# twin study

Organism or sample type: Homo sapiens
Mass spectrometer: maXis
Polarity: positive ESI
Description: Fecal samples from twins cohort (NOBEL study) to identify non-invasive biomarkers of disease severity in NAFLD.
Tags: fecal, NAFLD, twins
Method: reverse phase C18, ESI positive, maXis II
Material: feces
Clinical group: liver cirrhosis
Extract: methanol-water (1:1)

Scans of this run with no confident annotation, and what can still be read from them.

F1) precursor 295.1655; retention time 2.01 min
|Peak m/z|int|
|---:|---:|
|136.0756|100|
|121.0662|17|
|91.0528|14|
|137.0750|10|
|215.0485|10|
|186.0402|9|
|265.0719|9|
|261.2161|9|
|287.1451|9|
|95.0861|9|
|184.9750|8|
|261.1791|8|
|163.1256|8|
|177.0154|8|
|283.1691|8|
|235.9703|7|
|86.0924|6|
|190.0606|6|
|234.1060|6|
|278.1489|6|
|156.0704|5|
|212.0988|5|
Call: Best ion formula, uncertain: C15H23N2O4+. Likely class: Carboxylic acids and derivatives. Estimated probability 0.67.
Peak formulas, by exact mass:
  m/z 91.0528 C7H7+
  m/z 136.0756 C8H10NO+ (loss of C7H13NO3)

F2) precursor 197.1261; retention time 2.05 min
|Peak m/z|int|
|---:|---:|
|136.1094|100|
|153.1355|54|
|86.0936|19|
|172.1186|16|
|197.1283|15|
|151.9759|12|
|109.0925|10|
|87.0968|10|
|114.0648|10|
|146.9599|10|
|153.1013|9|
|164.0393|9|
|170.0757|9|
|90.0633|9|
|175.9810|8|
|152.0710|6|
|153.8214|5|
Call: Losses from the precursor: CO2 to 153.1355. Fragments with one fitting formula: 153.1013 C8H13N2O+. No confident formula. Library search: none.

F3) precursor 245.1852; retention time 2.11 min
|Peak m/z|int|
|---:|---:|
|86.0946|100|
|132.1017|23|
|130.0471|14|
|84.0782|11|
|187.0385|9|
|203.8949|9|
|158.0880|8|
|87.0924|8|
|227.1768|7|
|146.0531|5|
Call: The ion is C12H25N2O3+. A better scan would help confirm this. Much of the strong signal is not assigned to this ion.

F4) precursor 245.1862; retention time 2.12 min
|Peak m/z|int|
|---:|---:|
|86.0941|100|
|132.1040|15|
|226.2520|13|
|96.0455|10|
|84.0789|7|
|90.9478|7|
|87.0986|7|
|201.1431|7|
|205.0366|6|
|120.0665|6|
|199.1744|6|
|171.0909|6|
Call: The ion is C12H25N2O3+. A better scan would help confirm this. Much of the strong signal is not assigned to this ion.

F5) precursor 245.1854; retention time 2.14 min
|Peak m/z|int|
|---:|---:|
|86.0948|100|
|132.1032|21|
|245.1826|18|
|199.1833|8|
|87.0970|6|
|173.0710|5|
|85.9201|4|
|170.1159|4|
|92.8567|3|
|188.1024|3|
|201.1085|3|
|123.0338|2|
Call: The ion is C12H25N2O3+. A better scan would help confirm this. Much of the strong signal is not assigned to this ion.

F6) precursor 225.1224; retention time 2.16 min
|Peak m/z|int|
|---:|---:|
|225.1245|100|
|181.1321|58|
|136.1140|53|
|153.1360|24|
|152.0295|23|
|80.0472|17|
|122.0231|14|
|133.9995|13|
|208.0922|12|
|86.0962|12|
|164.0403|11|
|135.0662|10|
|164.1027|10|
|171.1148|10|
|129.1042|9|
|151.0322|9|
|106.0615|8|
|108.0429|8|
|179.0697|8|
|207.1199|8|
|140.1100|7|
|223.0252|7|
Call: Losses from the precursor: CO2 to 181.1321. Fragments with one fitting formula: 86.0962 C5H12N+. Possible markers: 86.0962 (leucine or isoleucine immonium). No confident formula. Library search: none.

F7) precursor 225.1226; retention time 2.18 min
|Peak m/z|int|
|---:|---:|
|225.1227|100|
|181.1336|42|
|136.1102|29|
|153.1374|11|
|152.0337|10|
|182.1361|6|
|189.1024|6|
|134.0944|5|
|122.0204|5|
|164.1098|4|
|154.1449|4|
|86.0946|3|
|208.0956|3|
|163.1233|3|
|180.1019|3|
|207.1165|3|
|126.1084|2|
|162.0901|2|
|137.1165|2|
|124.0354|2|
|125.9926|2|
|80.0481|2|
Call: The ion is C11H17N2O3+. A better scan would help confirm this.

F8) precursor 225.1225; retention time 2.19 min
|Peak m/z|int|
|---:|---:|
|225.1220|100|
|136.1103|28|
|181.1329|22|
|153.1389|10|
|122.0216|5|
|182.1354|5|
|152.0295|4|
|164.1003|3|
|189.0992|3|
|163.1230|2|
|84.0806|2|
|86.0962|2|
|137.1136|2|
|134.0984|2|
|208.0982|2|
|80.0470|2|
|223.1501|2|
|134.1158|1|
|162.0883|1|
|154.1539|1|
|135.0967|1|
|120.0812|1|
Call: Likely formula C11H16N2O3 ([M+H]+, ion C11H17N2O3+). A better scan would help confirm this. Estimated probability 0.76.
Peak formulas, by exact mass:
  m/z 84.0806 C5H10N+ (loss of C6H7NO3)
  m/z 86.0962 C5H12N+ (loss of C6H5NO3)
  m/z 136.1103 C9H14N+ (loss of C2H3NO3)
  m/z 181.1329 C10H17N2O+ (loss of CO2)
  m/z 225.1220 C11H17N2O3+ (precursor)

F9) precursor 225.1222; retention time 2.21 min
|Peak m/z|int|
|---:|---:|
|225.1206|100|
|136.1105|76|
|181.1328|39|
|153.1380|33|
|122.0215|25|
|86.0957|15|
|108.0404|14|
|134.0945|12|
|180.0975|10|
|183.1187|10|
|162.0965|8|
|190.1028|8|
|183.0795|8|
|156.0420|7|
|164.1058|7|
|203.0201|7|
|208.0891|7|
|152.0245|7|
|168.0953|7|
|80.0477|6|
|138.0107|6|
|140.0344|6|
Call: Likely formula C11H16N2O3 ([M+H]+, ion C11H17N2O3+). A better scan would help confirm this. Estimated probability 0.76.
Peak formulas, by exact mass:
  m/z 86.0957 C5H12N+ (loss of C6H5NO3)
  m/z 136.1105 C9H14N+ (loss of C2H3NO3)
  m/z 153.1380 C9H17N2+ (loss of C2O3)
  m/z 164.1058 C10H14NO+ (loss of CH3NO2)
  m/z 181.1328 C10H17N2O+ (loss of CO2)
  m/z 225.1206 C11H17N2O3+ (precursor)

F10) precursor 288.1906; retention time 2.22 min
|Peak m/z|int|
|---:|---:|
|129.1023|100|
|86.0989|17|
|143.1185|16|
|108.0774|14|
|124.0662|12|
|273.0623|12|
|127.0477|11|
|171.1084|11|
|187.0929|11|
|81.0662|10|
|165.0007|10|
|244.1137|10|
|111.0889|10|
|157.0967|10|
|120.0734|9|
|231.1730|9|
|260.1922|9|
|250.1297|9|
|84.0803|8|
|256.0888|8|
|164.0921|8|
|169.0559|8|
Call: Best ion formula, uncertain: C13H26N3O4+. A better scan would help confirm this.

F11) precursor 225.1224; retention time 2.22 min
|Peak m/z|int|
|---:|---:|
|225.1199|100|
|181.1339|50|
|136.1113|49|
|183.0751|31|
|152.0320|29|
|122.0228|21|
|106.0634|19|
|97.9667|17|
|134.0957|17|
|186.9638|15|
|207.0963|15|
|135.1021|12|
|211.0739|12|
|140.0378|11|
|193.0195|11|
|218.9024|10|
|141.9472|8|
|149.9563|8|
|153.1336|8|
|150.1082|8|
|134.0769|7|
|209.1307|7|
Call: Losses from the precursor: C3H6 to 183.0751. Fragments with one fitting formula: 136.1113 C9H14N+, 134.0957 C9H12N+. No confident formula. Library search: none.

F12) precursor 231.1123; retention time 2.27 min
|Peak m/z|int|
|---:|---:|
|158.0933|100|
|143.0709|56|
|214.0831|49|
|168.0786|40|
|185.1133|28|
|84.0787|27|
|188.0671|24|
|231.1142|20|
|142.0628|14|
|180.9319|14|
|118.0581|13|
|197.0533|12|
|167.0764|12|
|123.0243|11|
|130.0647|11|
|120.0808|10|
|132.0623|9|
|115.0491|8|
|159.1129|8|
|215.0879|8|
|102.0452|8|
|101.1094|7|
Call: The ion is C13H15N2O2+. A better scan would help confirm this. Much of the strong signal is not assigned to this ion.

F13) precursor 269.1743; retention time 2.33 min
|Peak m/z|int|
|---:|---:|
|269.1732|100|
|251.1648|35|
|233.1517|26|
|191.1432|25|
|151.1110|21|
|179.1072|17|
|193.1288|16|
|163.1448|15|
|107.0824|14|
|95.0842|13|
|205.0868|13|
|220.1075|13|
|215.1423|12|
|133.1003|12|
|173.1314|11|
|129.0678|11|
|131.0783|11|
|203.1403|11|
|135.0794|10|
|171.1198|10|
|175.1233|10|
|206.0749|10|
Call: Best ion formula, uncertain: C15H25O4+.

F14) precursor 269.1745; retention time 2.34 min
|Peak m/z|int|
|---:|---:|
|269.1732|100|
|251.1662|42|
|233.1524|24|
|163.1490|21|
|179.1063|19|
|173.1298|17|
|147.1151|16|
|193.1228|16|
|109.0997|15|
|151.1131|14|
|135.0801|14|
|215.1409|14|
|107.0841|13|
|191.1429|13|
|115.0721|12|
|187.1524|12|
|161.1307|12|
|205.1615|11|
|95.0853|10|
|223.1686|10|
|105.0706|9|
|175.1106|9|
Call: Losses from the precursor: 2 H2O to 233.1524, CH2O2 to 223.1686, 3 H2O to 215.1409. Fragments with one fitting formula: 135.0801 C9H11O+, 95.0853 C7H11+. No confident formula. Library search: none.

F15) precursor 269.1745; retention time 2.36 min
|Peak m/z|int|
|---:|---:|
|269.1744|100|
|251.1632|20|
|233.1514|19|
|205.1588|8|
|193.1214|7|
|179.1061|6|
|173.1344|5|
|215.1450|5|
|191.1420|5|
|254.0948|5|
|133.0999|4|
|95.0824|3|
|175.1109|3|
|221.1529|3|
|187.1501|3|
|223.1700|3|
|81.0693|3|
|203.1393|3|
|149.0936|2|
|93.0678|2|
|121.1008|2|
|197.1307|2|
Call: Likely formula C15H24O4 ([M+H]+, ion C15H25O4+). Estimated probability 0.85.
Peak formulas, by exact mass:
  m/z 81.0693 C6H9+ (loss of C9H16O4)
  m/z 121.1008 C9H13+ (loss of C6H12O4)
  m/z 133.0999 C10H13+ (loss of C5H12O4)
  m/z 175.1109 C12H15O+ (loss of C3H10O3)
  m/z 179.1061 C11H15O2+ (loss of C4H10O2)
  m/z 191.1420 C13H19O+ (loss of C2H6O3)
  m/z 193.1214 C12H17O2+ (loss of C3H8O2)
  m/z 197.1307 C15H17+ (loss of H8O4)
  m/z 221.1529 C14H21O2+ (loss of CH4O2)
  m/z 233.1514 C15H21O2+ (loss of 2 H2O)
  m/z 251.1632 C15H23O3+ (loss of H2O)
  m/z 269.1744 C15H25O4+ (precursor)
Ranked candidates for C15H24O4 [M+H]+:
  Deoxydihydro-artemisinin, CC1CCC2C(C)C(O)OC3OC4(C)CCC1C32O4, p=10%
  CC1CCC2C(C)COC3OC4(C)CCC1C32OO4, p=3%
  not listed, p=87%

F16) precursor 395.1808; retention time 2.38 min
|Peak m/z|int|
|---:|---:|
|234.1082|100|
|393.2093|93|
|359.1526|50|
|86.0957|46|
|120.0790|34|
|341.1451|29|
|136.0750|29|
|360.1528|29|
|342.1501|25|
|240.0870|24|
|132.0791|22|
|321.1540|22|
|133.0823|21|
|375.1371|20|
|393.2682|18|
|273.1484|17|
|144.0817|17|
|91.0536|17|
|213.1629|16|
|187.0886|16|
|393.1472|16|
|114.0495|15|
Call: Fragments with one fitting formula: 136.0750 C8H10NO+, 91.0536 C7H7+, 86.0957 C5H12N+. Possible markers: 136.0750 (tyrosine immonium), 91.0536 (benzyl or tropylium), 86.0957 (leucine or isoleucine immonium). No confident formula. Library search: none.

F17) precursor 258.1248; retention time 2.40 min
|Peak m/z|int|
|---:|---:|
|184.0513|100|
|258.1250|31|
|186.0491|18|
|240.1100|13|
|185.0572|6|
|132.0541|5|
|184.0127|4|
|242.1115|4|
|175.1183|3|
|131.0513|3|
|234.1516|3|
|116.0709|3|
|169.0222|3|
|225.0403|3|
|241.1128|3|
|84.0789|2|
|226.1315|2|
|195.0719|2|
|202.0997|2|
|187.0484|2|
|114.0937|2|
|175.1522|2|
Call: Likely formula C13H20ClNO2 ([M+H]+, ion C13H21ClNO2+). Likely class: Benzene and substituted derivatives. A better scan would help confirm this. Estimated probability 0.88.
Peak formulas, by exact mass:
  m/z 184.0513 C9H11ClNO+ (loss of C4H10O)
  m/z 258.1250 C13H21ClNO2+ (precursor)
Ranked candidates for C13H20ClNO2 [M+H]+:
  CC(NC(C)(C)CO)C(O)c1cccc(Cl)c1, p=31%
  not listed, p=69%

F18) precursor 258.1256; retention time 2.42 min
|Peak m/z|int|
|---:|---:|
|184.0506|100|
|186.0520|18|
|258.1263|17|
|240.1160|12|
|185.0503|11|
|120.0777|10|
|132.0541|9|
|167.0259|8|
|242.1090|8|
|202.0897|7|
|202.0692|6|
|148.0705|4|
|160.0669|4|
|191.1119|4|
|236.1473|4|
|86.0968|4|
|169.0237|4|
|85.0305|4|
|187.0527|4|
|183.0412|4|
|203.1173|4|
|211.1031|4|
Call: Likely formula C13H20ClNO2 ([M+H]+, ion C13H21ClNO2+). A better scan would help confirm this. Estimated probability 0.78.
Peak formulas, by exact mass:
  m/z 184.0506 C9H11ClNO+ (loss of C4H10O)
  m/z 258.1263 C13H21ClNO2+ (precursor)
Ranked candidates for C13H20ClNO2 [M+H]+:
  CC(NC(C)(C)CO)C(O)c1ccc(Cl)cc1, p=18%
  CC(NC(C)(C)CO)C(O)c1cccc(Cl)c1, p=10%
  not listed, p=72%

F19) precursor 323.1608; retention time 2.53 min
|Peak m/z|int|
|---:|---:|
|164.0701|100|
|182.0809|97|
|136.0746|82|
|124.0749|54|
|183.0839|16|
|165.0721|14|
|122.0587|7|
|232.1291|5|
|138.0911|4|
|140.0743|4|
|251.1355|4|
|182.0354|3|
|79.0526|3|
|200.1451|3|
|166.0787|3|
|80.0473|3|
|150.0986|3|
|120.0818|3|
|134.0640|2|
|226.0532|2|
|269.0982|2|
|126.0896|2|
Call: Best ion formula, uncertain: C16H23N2O5+. Estimated probability 0.51.
Peak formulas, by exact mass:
  m/z 122.0587 C7H8NO+
  m/z 124.0749 C7H10NO+ (loss of C9H13NO4)
  m/z 136.0746 C8H10NO+ (loss of C8H13NO4)
  m/z 138.0911 C8H12NO+ (loss of C8H11NO4)
  m/z 164.0701 C9H10NO2+ (loss of C7H13NO3)
  m/z 182.0809 C9H12NO3+ (loss of C7H11NO2)

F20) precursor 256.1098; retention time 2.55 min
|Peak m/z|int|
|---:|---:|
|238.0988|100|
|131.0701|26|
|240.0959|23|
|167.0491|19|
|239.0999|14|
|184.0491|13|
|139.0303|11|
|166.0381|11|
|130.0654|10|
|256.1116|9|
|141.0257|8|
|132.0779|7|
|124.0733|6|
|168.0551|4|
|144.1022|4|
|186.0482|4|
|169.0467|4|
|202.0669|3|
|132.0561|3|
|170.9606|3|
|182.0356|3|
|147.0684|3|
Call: Best ion formula, uncertain: C13H19ClNO2+. Another ion of the same compound would help confirm this.

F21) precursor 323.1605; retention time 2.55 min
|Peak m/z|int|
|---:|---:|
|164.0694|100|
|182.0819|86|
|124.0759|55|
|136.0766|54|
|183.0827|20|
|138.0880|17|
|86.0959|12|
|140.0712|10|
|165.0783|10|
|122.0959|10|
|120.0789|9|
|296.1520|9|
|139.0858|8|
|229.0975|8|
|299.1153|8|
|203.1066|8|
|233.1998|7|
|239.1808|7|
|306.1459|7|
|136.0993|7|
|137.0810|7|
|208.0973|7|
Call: Best ion formula, uncertain: C16H23N2O5+. A better scan would help confirm this.

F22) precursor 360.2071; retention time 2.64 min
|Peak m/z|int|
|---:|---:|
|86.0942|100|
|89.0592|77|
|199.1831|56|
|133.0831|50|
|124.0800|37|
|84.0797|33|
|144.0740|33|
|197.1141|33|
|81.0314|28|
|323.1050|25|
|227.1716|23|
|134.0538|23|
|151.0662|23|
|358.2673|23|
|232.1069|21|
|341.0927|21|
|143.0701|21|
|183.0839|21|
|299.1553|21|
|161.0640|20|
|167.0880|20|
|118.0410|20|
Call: Fragments with one fitting formula: 89.0592 C4H9O2+, 84.0797 C5H10N+. Possible markers: 89.0592 (polyethylene glycol unit), 84.0797 (lysine or pipecolate immonium). No confident formula. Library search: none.
